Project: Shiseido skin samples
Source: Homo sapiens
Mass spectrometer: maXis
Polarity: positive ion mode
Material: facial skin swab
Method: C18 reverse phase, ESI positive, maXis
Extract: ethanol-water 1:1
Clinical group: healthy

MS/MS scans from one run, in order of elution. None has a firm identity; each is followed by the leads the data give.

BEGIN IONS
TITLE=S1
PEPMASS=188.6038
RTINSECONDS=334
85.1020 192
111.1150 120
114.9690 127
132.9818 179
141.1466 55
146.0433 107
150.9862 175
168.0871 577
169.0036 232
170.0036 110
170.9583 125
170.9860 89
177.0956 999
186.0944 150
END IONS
No confident formula. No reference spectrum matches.

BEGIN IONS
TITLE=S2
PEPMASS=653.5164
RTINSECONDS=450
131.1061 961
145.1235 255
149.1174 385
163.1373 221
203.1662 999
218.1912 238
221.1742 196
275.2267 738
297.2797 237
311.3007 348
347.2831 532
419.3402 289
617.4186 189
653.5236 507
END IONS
Tentative composition C35H73O10+.
Annotated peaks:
  653.5236 = precursor
  419.3402 = C23H47O6+
  347.2831 = C19H39O5+
  297.2797 = C19H37O2+
  221.1742 = C11H25O4+
  203.1662 = C11H23O3+
  149.1174 = C7H17O3+
  145.1235 = C8H17O2+
  131.1061 = C7H15O2+

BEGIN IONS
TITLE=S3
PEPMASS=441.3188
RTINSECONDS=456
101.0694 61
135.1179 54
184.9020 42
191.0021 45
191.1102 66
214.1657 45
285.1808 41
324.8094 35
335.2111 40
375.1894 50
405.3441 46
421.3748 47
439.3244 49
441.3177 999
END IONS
Neutral losses: HCl to 405.3441. Low-mass fragments fit 135.1179 C10H15+, 101.0694 C4H9N2O+. No confident formula. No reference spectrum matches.

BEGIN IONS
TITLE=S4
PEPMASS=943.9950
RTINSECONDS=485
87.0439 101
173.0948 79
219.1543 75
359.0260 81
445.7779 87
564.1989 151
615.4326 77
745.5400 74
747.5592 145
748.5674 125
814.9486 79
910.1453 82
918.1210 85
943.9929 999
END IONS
Neutral losses: C5H7NO3 to 814.9486. Low-mass fragments fit 87.0439 C4H7O2+. No confident formula. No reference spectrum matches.
